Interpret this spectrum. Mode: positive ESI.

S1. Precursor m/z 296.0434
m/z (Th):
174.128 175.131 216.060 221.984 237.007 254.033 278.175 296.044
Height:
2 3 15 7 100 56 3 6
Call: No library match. Tentative formulas, best first: C9H14NO8S+ (score 0.34, explains 59%). Neutral losses: C2H2O to 254.033. Eluted at 15.6 min.

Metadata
Mass spectrometer: Q Exactive HF
Preparation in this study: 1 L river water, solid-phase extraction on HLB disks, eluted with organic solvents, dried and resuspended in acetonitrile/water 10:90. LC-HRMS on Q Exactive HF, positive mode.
Material: river surface water
Method: LC-HRMS Q Exactive HF, positive mode
Setting: river, Luxembourg monitoring
Extract: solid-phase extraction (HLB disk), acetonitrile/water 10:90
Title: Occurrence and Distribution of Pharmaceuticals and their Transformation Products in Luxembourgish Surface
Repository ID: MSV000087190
